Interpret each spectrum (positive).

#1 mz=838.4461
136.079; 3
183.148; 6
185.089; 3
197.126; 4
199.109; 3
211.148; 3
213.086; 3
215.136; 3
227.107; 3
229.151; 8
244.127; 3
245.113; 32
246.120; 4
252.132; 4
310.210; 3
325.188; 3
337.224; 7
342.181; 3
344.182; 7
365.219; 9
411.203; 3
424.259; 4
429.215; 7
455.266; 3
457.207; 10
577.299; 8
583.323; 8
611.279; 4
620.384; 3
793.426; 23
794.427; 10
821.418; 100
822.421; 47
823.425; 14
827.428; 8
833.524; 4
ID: Losses from the precursor: NH3 to 821.418, CH3NO to 793.426. Eluted at 5.6 min.

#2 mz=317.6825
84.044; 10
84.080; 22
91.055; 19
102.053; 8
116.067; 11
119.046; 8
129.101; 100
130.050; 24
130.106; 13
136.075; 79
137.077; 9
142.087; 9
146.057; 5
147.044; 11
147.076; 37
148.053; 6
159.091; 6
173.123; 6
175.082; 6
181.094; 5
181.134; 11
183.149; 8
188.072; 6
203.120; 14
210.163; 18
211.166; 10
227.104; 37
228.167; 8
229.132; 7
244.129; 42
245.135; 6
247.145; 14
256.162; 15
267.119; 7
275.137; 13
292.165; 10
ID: By mass alone: 84.080 C5H10N+, 84.044 C4H6NO+. Often a marker: 84.080 (lysine or pipecolate immonium); isomers are possible. Eluted at 2.3 min.

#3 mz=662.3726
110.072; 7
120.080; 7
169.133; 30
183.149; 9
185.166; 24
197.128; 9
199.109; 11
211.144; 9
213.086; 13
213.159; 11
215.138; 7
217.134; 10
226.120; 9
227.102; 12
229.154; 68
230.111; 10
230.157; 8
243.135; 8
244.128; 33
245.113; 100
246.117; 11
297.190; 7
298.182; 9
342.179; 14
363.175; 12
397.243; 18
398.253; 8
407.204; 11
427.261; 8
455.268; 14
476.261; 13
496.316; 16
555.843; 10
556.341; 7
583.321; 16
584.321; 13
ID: Losses from the precursor: C6H6 to 584.321. By mass alone: 120.080 C8H10N+. Eluted at 5.2 min.

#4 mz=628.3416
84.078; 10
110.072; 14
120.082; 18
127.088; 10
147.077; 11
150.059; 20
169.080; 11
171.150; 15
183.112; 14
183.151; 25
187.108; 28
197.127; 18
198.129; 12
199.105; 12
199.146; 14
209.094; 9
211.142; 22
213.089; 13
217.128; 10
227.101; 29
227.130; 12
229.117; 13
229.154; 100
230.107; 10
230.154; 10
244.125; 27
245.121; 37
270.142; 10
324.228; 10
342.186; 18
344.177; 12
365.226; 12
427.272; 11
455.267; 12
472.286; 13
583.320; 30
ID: Losses from the precursor: CH3NO to 583.320. By mass alone: 171.150 C9H19N2O+. Eluted at 5.2 min.

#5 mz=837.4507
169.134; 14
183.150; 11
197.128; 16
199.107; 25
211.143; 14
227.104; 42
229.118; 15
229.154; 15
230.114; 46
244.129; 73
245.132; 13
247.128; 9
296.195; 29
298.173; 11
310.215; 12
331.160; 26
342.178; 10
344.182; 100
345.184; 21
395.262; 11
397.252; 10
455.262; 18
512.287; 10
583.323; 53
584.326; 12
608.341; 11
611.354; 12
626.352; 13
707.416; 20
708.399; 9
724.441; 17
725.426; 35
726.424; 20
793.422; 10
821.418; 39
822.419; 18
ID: By mass alone: 169.134 C9H17N2O+. Eluted at 5.4 min.

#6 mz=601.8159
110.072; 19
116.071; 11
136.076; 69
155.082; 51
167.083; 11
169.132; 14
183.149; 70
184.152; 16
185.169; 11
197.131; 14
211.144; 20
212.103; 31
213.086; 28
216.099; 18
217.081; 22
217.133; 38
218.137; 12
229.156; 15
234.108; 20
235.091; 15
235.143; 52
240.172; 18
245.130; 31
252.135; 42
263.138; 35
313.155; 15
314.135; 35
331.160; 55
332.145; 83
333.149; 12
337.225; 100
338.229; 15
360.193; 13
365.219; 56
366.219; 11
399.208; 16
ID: By mass alone: 116.071 C5H10NO2+. Eluted at 4.7 min.

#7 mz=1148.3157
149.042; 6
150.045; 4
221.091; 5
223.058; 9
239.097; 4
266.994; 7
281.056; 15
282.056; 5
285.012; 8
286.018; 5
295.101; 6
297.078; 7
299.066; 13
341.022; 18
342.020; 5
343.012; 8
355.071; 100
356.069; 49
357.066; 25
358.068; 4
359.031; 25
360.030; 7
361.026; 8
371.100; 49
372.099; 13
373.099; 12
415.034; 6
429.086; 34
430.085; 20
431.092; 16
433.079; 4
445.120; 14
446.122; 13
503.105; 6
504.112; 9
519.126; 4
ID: Likely siloxane background ion. Confidence 0.95. Eluted at 6.7 min.

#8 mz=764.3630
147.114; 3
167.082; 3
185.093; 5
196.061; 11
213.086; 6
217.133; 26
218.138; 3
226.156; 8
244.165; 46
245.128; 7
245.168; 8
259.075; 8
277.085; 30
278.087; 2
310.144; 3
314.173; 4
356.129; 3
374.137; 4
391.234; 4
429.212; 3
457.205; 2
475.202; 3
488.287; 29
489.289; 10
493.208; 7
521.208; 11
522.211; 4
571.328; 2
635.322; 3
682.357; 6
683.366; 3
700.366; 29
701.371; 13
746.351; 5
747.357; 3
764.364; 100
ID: C35H54N7O10S+; most likely C35H53N7O10S as [M+H]+. No structure assigned. Likely class: Polypeptides. Confidence 0.89. Eluted at 2.6 min.
Possible structures for C35H53N7O10S [M+H]+ (probability): 0.23 CS(=O)CCC(NC(=O)C(N)CCC(=O)O)C(=O)N1CCCC1C(=O)NC(Cc1ccccc1)C(=O)N1CCCC1C(=O)NC(CCCCN)C(=O)O (in silico) | 0.77 not listed
Peak formulas, by exact mass: m/z 764.364 C35H54N7O10S+ precursor | m/z 746.351 C35H52N7O9S+ (loss of H2O) | m/z 245.128 C14H17N2O2+ | m/z 244.165 C11H22N3O3+ | m/z 217.133 C13H17N2O+ | m/z 167.082 C8H11N2O2+

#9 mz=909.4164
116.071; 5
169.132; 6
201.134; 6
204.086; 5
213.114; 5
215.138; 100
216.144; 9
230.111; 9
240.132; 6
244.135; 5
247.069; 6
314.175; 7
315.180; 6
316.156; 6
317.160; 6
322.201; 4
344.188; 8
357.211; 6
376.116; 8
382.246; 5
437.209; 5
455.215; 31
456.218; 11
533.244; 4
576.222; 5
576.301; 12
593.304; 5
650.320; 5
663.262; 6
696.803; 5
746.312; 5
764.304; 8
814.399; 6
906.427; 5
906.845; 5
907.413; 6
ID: Composition C40H61N8O16+; not identified further. A better scan would help confirm this. Confidence 0.94. Eluted at 2.5 min.
Possible structures for C20H30N4O8 [2M+H]+ (probability): 0.17 CC(C)C(NC(=O)C1CCCN1C(=O)C(CCC(=O)O)NC(=O)C1CCC(=O)N1)C(=O)O (in silico) | 0.83 not listed
Peak formulas, by exact mass: m/z 240.132 C11H18N3O3+ | m/z 215.138 C10H19N2O3+ | m/z 201.134 C8H17N4O2+ | m/z 169.132 C9H17N2O+ | m/z 116.071 C5H10NO2+

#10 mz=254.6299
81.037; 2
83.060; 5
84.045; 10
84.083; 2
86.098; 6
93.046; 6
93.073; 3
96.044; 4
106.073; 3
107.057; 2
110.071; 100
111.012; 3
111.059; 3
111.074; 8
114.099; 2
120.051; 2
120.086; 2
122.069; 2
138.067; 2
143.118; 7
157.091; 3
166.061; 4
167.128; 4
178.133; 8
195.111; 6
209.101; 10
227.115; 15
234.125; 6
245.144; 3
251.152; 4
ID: Unassigned. Eluted at 2.3 min.

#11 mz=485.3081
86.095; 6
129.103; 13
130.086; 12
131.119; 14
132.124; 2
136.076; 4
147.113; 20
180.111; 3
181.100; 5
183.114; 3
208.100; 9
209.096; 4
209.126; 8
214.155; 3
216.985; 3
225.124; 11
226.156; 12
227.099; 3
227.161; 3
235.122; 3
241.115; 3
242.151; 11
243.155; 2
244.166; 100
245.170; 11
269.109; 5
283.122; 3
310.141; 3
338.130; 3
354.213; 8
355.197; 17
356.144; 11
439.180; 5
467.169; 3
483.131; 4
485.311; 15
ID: C22H41N6O6+; most likely C22H40N6O6 as [M+H]+. No structure assigned. Confidence 0.75. Eluted at 0.3 min.
Peak formulas, by exact mass: m/z 485.311 C22H41N6O6+ precursor | m/z 225.124 C11H17N2O3+ | m/z 181.100 C14H13+ | m/z 147.113 C6H15N2O2+ | m/z 130.086 C6H12NO2+ | m/z 129.103 C6H13N2O+ | m/z 86.095 C5H12N+

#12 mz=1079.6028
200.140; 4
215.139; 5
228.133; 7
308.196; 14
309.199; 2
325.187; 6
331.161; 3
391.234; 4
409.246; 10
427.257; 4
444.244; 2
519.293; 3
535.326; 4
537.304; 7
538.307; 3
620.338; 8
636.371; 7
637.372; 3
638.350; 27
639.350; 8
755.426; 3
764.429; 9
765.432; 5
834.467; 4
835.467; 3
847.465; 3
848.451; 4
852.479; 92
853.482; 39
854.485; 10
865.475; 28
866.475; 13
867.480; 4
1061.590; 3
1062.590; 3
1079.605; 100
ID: Tentatively CCC(C)C(NC(=O)C(N)CC(N)=O)C(=O)N1CCCC1C(=O)N1CCCC1C(=O)NC(CC(C)C)C(=O)NC(C(=O)NC(CCC(N)=O)C(=O)NC(C(=O)N1CCCC1C(=O)NC(C(=O)O)C(C)C)C(C)O)C(C)O or a related isomer (C49H82N12O15, [M+H]+). Likely class: Polypeptides. Confidence 0.51. Eluted at 4.2 min.
Possible structures for C49H82N12O15 [M+H]+ (probability): 0.34 CCC(C)C(NC(=O)C(N)CC(N)=O)C(=O)N1CCCC1C(=O)N1CCCC1C(=O)NC(CC(C)C)C(=O)NC(C(=O)NC(CCC(N)=O)C(=O)NC(C(=O)N1CCCC1C(=O)NC(C(=O)O)C(C)C)C(C)O)C(C)O | 0.03 CC(C)CC(NC(=O)C1CCCN1C(=O)C1CCCN1C(=O)C(CC(C)C)NC(=O)C(N)CC(N)=O)C(=O)NC(C(=O)NC(CCC(N)=O)C(=O)NC(C(=O)N1CCCC1C(=O)NC(C(=O)O)C(C)C)C(C)O)C(C)O (in silico) | 0.63 not listed
Peak formulas, by exact mass: m/z 1079.605 C49H83N12O15+ precursor | m/z 308.196 C16H26N3O3+ | m/z 228.133 C10H18N3O3+ | m/z 215.139 C10H19N2O3+

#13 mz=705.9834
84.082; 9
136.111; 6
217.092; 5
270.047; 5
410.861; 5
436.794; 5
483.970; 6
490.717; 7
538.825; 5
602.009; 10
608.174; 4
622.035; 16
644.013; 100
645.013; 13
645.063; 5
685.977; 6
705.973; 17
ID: By mass alone: 136.111 C9H14N+, 84.082 C5H10N+. Eluted at 8.5 min.

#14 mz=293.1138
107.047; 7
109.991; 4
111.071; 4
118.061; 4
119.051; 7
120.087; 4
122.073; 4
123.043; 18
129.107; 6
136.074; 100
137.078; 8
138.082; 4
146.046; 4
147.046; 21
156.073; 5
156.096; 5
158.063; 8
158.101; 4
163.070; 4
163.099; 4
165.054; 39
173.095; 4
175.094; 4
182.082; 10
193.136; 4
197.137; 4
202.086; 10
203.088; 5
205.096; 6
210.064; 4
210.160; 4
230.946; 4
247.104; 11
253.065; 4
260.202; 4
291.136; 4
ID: C14H17N2O5+; most likely C14H16N2O5 as [M+H]+. No structure assigned. Likely class: Carboxylic acids and derivatives. Confidence 0.85. Eluted at 1.5 min.
Peak formulas, by exact mass: m/z 205.096 C11H13N2O2+ (loss of C3H4O3) | m/z 202.086 C12H12NO2+ (loss of C2H5NO3) | m/z 165.054 C9H9O3+ | m/z 163.070 C5H11N2O4+ | m/z 136.074 C8H10NO+ | m/z 123.043 C7H7O2+

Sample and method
Source: Staphylococcus aureus
MS platform: impact
Sample metadata: time: 4.0 h; strain: TCH1516; medium: CA-MHB; method: positive polarity, MS2
Dataset: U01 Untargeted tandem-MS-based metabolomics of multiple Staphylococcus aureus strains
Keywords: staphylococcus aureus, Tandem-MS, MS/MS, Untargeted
